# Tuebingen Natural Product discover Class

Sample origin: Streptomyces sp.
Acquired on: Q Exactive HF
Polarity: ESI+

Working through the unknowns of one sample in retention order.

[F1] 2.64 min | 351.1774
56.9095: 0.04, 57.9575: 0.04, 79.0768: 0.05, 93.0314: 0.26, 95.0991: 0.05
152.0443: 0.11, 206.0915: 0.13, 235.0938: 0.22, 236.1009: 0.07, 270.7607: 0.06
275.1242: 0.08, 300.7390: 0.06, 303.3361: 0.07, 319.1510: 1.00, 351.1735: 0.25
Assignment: Mass differences fit CH4O to 319.1510. Tentative formulas, best first: C17H28NaO6+ (score 0.09, explains 55%). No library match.

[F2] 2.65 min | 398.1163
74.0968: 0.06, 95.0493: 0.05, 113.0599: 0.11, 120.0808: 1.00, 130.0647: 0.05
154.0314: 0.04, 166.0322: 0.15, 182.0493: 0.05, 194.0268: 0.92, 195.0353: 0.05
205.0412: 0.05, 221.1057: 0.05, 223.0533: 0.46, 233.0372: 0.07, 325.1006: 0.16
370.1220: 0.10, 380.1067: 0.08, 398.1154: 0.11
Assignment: Ion C20H20N3O4S+, likely [M+H]+ of C20H19N3O4S; structure open. Estimated probability 0.71.

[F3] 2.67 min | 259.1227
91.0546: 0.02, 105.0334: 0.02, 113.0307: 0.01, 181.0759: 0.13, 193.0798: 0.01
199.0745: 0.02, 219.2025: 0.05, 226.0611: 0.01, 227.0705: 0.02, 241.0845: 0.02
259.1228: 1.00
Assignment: Mass differences fit C6H6 to 181.0759. By mass alone: 91.0546 C7H7+. No confident formula. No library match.

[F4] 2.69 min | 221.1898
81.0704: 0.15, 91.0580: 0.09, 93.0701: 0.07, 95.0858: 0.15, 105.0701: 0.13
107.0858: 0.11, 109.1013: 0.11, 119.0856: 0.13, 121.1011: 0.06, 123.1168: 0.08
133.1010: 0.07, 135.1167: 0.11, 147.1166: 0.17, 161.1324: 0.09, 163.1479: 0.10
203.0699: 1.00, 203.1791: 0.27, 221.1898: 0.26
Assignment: Mass differences fit H2O to 203.1791. Ion C15H25O+, likely [M+H]+ of C15H24O; structure open. Estimated probability 0.99.
Possible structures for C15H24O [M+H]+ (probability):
  b-Caryophyllene oxide, C=C1CCC2OC2(C)CCC2C1CC2(C)C: 17%
  C=C1CCC(C(C)C)=CC2C1CCC2(C)O: 5%
  none of these: 78%

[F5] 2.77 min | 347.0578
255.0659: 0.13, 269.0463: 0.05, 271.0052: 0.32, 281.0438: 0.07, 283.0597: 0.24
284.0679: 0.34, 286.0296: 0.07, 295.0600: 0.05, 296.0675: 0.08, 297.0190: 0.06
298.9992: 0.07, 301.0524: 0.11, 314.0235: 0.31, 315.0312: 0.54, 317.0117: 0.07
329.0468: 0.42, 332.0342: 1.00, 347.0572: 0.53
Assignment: Mass differences fit H2O to 329.0468, CH4O to 315.0312, CH2O2 to 301.0524. No confident formula. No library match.

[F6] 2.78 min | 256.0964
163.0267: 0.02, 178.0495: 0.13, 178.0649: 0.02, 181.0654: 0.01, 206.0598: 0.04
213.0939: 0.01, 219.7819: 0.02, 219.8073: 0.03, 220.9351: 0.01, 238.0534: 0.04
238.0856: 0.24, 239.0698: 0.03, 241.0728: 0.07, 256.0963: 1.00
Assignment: Mass differences fit NH3 to 239.0698, H2O to 238.0856, C6H6 to 178.0495. Ion C15H14NO3+, likely [M+H]+ of C15H13NO3; structure open. Estimated probability 0.87.

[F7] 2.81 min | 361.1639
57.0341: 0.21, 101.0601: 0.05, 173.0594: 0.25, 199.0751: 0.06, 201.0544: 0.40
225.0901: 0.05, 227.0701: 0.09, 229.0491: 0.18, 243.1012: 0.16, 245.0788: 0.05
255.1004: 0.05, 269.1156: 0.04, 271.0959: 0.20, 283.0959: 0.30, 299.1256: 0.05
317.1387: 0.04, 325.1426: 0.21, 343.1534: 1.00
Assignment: Mass differences fit H2O to 343.1534, 2 H2O to 325.1426. Ion C20H25O6+, likely [M+H]+ of C20H24O6; structure open. Estimated probability 0.93.

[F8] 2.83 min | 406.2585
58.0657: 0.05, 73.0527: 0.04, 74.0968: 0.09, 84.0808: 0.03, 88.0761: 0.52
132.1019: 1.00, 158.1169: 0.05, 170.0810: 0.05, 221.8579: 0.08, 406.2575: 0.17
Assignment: By mass alone: 132.1019 C6H14NO2+, 88.0761 C4H10NO+, 74.0968 C4H12N+. Tentative formulas, best first: C23H36NO5+ (score 0.80, explains 65%). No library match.

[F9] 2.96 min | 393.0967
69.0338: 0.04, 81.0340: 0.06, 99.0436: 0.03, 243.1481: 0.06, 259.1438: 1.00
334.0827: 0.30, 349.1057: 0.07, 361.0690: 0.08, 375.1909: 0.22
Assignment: Best ion formula, uncertain: C22H17O7+. A better scan would help confirm this. Some main peaks are unassigned, so the spectrum may be mixed.

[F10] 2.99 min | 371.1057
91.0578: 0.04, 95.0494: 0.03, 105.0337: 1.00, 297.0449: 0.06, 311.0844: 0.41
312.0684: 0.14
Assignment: Mass differences fit C2H4O2 to 311.0844. Best ion formula, uncertain: C19H19N2O4S+. Estimated probability 0.53.

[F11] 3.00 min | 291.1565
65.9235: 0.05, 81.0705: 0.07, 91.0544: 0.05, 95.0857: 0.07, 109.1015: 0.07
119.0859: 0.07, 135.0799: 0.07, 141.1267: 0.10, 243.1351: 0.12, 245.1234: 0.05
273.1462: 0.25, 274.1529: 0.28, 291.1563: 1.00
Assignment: Mass differences fit H2O to 273.1462. Ion C15H24NaO4+, likely [M+Na]+ of C15H24O4; structure open. Estimated probability 0.75.

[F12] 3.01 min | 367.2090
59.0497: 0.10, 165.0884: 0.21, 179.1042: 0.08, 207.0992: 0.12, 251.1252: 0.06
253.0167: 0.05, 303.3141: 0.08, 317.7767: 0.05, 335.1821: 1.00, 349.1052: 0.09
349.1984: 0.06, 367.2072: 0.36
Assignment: Ion C18H32NaO6+, likely [M+Na]+ of C18H32O6; structure open.

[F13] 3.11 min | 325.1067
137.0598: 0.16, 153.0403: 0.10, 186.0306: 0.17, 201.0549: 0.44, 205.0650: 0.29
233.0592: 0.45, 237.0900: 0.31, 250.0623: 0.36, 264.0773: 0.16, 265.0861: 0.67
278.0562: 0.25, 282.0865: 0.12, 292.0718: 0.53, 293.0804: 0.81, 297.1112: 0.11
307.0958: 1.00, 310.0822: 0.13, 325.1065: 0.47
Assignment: Mass differences fit H2O to 307.0958, CH4O to 293.0804, C2H4O2 to 265.0861. Composition C19H17O5+; not identified further. Estimated probability 1.00.
Possible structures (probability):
  COc1cc(-c2cc3cc(C=CC=O)cc(OC)c3o2)ccc1O as [M+H]+: 10%
  Decarboxylated 8,5'-diferulic acid, COc1cc(C=Cc2cc(C=CC(=O)O)cc(OC)c2O)ccc1O as [M+H-H2O]+: 5%
  none of these: 85%

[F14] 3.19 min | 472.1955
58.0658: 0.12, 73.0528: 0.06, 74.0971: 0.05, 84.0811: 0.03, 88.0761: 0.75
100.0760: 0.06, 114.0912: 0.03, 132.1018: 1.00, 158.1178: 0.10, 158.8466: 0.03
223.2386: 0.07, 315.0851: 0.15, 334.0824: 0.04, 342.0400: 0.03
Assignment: By mass alone: 158.1178 C8H16NO2+, 132.1018 C6H14NO2+, 100.0760 C5H10NO+, 88.0761 C4H10NO+. Tentative formulas, best first: C25H30NO8+ (score 0.53, explains 56%). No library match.

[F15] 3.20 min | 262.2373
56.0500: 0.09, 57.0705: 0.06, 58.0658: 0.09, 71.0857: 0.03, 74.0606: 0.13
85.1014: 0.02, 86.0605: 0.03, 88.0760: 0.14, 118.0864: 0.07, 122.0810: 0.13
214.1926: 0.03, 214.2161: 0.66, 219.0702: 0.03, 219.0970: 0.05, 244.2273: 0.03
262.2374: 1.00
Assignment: [M+H]+ of C14H31NO3; a weak lead is N,N-bis(2-hydroxyethyl)decan-1-amine oxide, CCCCCCCCCC[N+]([O-])(CCO)CCO or something close to it. Estimated probability 0.64.
Possible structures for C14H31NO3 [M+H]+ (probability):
  N,N-bis(2-hydroxyethyl)decan-1-amine oxide, CCCCCCCCCC[N+]([O-])(CCO)CCO: 64%
  none of these: 36%

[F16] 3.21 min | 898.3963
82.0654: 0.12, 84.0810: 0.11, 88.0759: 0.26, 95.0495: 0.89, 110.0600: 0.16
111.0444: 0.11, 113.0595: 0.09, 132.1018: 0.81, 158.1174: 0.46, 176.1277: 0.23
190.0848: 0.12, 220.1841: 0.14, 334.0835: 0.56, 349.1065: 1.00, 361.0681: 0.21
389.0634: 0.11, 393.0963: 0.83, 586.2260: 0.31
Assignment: By mass alone: 158.1174 C8H16NO2+, 132.1018 C6H14NO2+, 110.0600 C6H8NO+, 95.0495 C6H7O+, 88.0759 C4H10NO+. No confident formula. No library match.

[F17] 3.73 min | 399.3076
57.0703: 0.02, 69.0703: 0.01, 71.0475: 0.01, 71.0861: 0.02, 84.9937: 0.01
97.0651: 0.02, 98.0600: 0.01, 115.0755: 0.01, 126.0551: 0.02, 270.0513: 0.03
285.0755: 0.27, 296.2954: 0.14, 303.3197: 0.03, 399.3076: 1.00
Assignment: Composition C21H44NaO5+; not identified further. This ion alone may not settle the call.

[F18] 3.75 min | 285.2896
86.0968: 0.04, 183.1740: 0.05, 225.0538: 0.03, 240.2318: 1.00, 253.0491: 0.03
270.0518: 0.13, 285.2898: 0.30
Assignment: Mass differences fit C2H7N to 240.2318. [M+H]+ of C17H36N2O; probably N-[3-(Dimethylamino)propyl]dodecanamide, CCCCCCCCCCCC(=O)NCCCN(C)C or a near isomer. Likely class: Fatty Acyls. Estimated probability 0.85.
Possible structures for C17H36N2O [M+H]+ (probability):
  N-[3-(Dimethylamino)propyl]dodecanamide, CCCCCCCCCCCC(=O)NCCCN(C)C: 85%
  none of these: 15%

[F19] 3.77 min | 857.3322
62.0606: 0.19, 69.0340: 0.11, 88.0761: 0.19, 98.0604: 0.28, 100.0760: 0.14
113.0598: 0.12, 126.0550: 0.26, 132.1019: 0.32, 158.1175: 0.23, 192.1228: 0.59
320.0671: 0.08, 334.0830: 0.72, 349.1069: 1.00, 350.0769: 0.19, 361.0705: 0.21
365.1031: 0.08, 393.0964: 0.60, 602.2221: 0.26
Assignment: Ion C42H53N2O17+, likely [M+H]+ of C42H52N2O17; structure open. Likely class: Anthracyclines. Estimated probability 0.74.

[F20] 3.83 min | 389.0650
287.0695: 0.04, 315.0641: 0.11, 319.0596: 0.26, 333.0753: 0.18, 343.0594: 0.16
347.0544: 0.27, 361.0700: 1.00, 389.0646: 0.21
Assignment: Mass differences fit CO to 361.0700, C2H2O to 347.0544, CH2O2 to 343.0594. Best ion formula, uncertain: C22H13O7+. May be an in-source fragment. Estimated probability 0.81.

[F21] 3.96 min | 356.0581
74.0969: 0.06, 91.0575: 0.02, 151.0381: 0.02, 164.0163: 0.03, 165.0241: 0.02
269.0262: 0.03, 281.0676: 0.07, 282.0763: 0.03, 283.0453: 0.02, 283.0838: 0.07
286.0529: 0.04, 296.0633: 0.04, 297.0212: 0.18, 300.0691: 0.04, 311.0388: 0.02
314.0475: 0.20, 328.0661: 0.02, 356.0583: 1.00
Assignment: Mass differences fit C2H2O to 314.0475. By mass alone: 74.0969 C4H12N+. No confident formula. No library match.

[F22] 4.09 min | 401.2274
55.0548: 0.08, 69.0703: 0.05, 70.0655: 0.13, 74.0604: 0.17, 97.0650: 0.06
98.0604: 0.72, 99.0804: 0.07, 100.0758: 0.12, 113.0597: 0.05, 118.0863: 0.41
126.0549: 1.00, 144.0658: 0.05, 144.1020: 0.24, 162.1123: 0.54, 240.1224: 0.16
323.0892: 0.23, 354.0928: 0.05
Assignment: By mass alone: 162.1123 C7H16NO3+, 144.1020 C7H14NO2+, 126.0549 C6H8NO2+, 118.0863 C5H12NO2+, 98.0604 C5H8NO+. Tentative formulas, best first: C19H33N2O7+ (score 0.67, explains 81%). The first would be C19H32N2O7 as [M+H]+. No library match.

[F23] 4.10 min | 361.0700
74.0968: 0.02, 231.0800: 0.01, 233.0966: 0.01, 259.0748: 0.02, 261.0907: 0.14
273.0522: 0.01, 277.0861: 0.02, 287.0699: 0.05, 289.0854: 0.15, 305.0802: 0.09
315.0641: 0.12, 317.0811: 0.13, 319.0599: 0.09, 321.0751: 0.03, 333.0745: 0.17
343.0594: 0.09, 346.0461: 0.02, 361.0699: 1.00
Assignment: Mass differences fit H2O to 343.0594, C2H2O to 319.0599, CO2 to 317.0811, CH2O2 to 315.0641. Composition C21H13O6+; not identified further. Estimated probability 0.98.

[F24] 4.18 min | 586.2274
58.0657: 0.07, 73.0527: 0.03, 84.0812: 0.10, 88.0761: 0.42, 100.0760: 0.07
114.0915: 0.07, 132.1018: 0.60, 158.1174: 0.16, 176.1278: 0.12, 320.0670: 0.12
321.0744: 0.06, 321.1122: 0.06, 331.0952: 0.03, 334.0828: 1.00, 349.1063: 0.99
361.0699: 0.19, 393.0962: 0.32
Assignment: Composition C30H36NO11+; not identified further.

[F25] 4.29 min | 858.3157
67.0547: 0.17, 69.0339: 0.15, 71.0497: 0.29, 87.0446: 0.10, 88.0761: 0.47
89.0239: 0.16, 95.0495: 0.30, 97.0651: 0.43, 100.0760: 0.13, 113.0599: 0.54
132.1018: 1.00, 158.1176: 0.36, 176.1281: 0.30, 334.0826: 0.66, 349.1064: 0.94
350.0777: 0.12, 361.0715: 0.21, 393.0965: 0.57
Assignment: By mass alone: 158.1176 C8H16NO2+, 132.1018 C6H14NO2+, 113.0599 C6H9O2+, 97.0651 C6H9O+, 88.0761 C4H10NO+. No confident formula. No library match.
